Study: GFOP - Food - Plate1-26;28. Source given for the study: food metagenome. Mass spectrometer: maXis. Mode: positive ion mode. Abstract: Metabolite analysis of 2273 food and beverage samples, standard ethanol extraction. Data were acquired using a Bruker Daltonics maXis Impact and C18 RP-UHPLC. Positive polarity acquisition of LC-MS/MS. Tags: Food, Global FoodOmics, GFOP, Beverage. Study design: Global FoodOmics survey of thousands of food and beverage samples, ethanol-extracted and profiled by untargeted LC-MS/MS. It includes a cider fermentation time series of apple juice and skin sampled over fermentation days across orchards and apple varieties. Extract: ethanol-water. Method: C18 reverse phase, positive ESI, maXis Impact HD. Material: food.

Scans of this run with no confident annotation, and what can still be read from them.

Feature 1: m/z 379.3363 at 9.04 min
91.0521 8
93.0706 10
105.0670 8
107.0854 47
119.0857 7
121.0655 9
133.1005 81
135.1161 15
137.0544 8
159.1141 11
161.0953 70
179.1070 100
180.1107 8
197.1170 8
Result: Fragments with one fitting formula: 135.1161 C10H15+, 133.1005 C10H13+, 119.0857 C9H11+, 107.0854 C8H11+. No formula scored well. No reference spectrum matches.

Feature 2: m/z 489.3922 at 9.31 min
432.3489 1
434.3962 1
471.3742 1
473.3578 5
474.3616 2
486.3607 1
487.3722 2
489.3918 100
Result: Composition C29H54NaO4+; not identified further. Another ion of the same compound would help confirm this.

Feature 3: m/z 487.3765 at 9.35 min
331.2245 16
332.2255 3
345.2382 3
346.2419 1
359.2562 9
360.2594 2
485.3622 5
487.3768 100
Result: Ion formula probably C29H52NaO4+. Another ion of the same compound would help confirm this. Estimated probability 0.87.
Peak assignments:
- 331.2245: C19H32NaO3+
- 345.2382: C20H34NaO3+
- 359.2562: C21H36NaO3+
- 487.3768: C29H52NaO4+ (precursor)

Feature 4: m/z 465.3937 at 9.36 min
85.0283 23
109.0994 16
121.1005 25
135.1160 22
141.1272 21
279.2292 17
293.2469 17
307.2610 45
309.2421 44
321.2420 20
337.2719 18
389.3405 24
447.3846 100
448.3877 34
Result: Ion formula probably C29H53O4+. Estimated probability 0.83.
Peak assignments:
- 85.0283: C4H5O2+
- 121.1005: C9H13+
- 135.1160: C10H15+
- 141.1272: C9H17O+
- 293.2469: C19H33O2+
- 307.2610: C20H35O2+
- 309.2421: C19H33O3+
- 321.2420: C20H33O3+
- 337.2719: C21H37O3+
- 389.3405: C26H45O2+ loss of C3H8O2

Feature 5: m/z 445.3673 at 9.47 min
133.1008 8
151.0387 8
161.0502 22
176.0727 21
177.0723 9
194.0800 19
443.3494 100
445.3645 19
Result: Fragments with one fitting formula: 133.1008 C10H13+. Ranked ion formulas (unconfirmed): C29H49O3+ 0.32. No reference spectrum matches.

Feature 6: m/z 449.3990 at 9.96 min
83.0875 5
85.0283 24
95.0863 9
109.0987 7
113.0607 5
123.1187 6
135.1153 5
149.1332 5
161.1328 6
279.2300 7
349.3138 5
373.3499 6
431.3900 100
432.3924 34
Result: Ion formula probably C29H53O3+.

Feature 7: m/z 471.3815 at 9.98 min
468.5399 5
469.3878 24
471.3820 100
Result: Ion formula probably C29H52NaO3+. Another ion of the same compound would help confirm this.

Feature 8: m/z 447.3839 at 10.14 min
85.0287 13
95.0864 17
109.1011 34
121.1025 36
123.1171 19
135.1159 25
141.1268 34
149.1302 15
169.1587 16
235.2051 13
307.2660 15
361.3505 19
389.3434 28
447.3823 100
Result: Ion formula probably C29H51O3+.

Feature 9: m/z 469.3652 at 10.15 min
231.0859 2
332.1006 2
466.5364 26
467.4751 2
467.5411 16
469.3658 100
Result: Ion formula probably C29H50NaO3+. Another ion of the same compound would help confirm this.

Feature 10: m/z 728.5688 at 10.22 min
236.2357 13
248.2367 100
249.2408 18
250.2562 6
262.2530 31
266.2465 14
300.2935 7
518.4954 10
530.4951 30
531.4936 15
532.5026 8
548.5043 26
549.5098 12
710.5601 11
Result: Ion C41H78NO9+, likely [M+H]+ of C41H77NO9; structure open. Likely class: Sphingolipids. Estimated probability 0.98.
Peak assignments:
- 236.2357: C16H30N+
- 248.2367: C17H30N+
- 262.2530: C18H32N+
- 266.2465: C17H32NO+
- 548.5043: C35H66NO3+

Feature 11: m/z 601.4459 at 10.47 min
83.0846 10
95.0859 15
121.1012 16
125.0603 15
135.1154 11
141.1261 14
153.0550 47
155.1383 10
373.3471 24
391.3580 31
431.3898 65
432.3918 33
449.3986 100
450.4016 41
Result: Ion formula probably C37H61O6+. Estimated probability 0.59.
Peak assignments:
- 83.0846: C6H11+
- 95.0859: C7H11+
- 121.1012: C9H13+
- 135.1154: C10H15+
- 141.1261: C9H17O+
- 153.0550: C8H9O3+
- 373.3471: C26H45O+
- 449.3986: C29H53O3+

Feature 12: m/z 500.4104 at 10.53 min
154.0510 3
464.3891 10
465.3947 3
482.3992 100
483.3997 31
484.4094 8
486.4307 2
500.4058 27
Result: Ion formula probably C32H54NO3+. Estimated probability 0.68.
Possible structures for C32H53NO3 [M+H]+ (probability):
- CCCCCCC=CCCCCC(CCN)C(CC1(c2ccccc2)CCCC1)C(C(=O)O)C(C)O: 13%
- CCC(CC=CCCC1CCCCC1)CCC(CCN)C(CCc1ccccc1)C(C(=O)O)C(C)O: 11%
- CC12CCC3C(C(CCCCCCCC(=O)N4CCCCC4)CC4CC(=O)CCC43C)C1CCC2O: 8%
- CC(CCCC(C)C1CCC2C3CC=C4CC(O)CCC4(C)C3CCC12C)CC(=O)C1CCCN1O: 3%
- none of these: 65%
Peak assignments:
- 464.3891: C32H50NO+ loss of 2 H2O
- 482.3992: C32H52NO2+ loss of H2O
- 500.4058: C32H54NO3+ (precursor)

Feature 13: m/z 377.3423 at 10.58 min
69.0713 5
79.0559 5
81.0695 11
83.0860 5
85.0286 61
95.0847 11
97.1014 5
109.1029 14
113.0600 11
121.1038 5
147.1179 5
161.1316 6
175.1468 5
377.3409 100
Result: Ion formula probably C25H45O2+. Estimated probability 0.67.
Possible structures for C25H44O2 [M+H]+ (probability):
- 6-methyl-2-[(Z)-nonadec-10-enyl]-2,3-dihydropyran-4-one, CCCCCCCCC=CCCCCCCCCCC1CC(=O)C=C(C)O1: 16%
- 6-methyl-2-[(E)-nonadec-2-enyl]-2,3-dihydropyran-4-one, CCCCCCCCCCCCCCCCC=CCC1CC(=O)C=C(C)O1: 5%
- 6-methyl-2-nonadec-1-enyl-2,3-dihydropyran-4-one, CCCCCCCCCCCCCCCCCC=CC1CC(=O)C=C(C)O1: 5%
- none of these: 74%
Peak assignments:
- 81.0695: C6H9+
- 83.0860: C6H11+
- 85.0286: C4H5O2+
- 95.0847: C7H11+
- 97.1014: C7H13+
- 113.0600: C6H9O2+
- 161.1316: C12H17+
- 175.1468: C13H19+
- 377.3409: C25H45O2+ (precursor)

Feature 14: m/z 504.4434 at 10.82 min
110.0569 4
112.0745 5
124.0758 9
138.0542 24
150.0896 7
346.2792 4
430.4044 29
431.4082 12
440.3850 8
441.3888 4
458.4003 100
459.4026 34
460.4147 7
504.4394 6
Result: Precursor loses C2H6O to 458.4003. Fragments with one fitting formula: 124.0758 C7H10NO+. No formula scored well. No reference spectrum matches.

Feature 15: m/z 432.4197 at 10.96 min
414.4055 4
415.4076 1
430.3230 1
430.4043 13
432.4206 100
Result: Ion formula probably C29H54NO+.

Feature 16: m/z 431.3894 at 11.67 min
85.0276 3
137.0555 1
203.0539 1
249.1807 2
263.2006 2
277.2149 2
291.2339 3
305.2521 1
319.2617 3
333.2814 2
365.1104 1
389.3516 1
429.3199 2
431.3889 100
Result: Ion formula probably C29H51O2+.

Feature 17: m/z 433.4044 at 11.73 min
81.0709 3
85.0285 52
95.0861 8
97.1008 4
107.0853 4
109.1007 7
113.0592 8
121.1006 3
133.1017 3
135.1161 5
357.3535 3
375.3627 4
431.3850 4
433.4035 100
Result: Ion C29H53O2+, likely [M+H]+ of C29H52O2; structure open. Estimated probability 0.81.
Possible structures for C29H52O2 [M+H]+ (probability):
- 6-methyl-2-tricos-14-enyl-2,3-dihydropyran-4-one, CCCCCCCCC=CCCCCCCCCCCCCCC1CC(=O)C=C(C)O1: 18%
- none of these: 82%
Peak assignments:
- 85.0285: C4H5O2+
- 95.0861: C7H11+
- 97.1008: C7H13+
- 107.0853: C8H11+
- 109.1007: C8H13+
- 113.0592: C6H9O2+
- 121.1006: C9H13+
- 133.1017: C10H13+
- 135.1161: C10H15+
- 375.3627: C26H47O+ loss of C3H6O
- 433.4035: C29H53O2+ (precursor)
